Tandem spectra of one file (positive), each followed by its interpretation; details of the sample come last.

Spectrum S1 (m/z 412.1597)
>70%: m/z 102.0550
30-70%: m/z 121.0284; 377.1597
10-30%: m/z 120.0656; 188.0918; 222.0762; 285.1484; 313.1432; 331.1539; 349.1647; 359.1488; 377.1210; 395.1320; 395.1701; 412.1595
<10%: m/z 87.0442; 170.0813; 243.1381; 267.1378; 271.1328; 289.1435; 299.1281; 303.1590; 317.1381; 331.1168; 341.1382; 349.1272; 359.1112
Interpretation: Ion formula probably C19H26NO9+. Retention time: 5.2 min.
Annotated peaks: 87.0442: C4H7O2+; 121.0284: C7H5O2+; 170.0813: C8H12NO3+; 188.0918: C8H14NO4+; 222.0762: C11H12NO4+; 243.1381: C16H19O2+; 267.1378: C18H19O2+; 271.1328: C17H19O3+; 285.1484: C18H21O3+; 289.1435: C17H21O4+; 299.1281: C18H19O4+; 303.1590: C18H23O4+; 317.1381: C18H21O5+; 331.1168: C18H19O6+; 349.1272: C18H21O7+; 412.1595: precursor

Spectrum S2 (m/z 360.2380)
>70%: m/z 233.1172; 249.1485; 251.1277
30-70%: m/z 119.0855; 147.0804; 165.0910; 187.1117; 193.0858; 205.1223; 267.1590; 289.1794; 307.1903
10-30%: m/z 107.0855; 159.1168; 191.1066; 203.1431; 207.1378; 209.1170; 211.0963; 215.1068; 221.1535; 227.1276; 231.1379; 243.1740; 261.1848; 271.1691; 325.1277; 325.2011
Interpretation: Ion C18H34NO6+, likely [M+NH4]+ of C18H30O6; structure open. Retention time: 5.3 min.
Annotated peaks: 107.0855: C8H11+; 119.0855: C9H11+; 147.0804: C10H11O+; 159.1168: C12H15+; 165.0910: C10H13O2+; 187.1117: C13H15O+; 191.1066: C12H15O2+; 193.0858: C11H13O3+; 227.1276: C12H19O4+; 231.1379: C15H19O2+; 243.1740: C17H23O+; 249.1485: C15H21O3+; 261.1848: C17H25O2+; 267.1590: C15H23O4+; 271.1691: C18H23O2+; 289.1794: C18H25O3+; 307.1903: C18H27O4+; 325.2011: C18H29O5+

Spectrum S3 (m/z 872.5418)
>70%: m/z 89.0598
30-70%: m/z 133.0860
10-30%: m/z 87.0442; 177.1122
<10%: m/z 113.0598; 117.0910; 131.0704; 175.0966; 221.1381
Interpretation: Likely OCCOCCOCCOCCOCCOCCOCCOCCOCCOCCOCCOCCOCCOCCOCCOCCOCCOCCOCCO (C38H78O20, [M+NH4]+). Class: Organooxygen compounds. Retention time: 5.4 min.
Structure candidates for C38H78O20 [M+NH4]+, most likely first: 0.73 OCCOCCOCCOCCOCCOCCOCCOCCOCCOCCOCCOCCOCCOCCOCCOCCOCCOCCOCCO; 0.27 not listed
Annotated peaks: 87.0442: C4H7O2+; 89.0598: C4H9O2+ from *CCOCCO; 131.0704: C6H11O3+; 133.0860: C6H13O3+ from *CCOCCOCCO; 177.1122: C8H17O4+ from *CCOCCOCCOCCO

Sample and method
Source given for the study: environmental samples
Mass spectrometer: Q Exactive
Study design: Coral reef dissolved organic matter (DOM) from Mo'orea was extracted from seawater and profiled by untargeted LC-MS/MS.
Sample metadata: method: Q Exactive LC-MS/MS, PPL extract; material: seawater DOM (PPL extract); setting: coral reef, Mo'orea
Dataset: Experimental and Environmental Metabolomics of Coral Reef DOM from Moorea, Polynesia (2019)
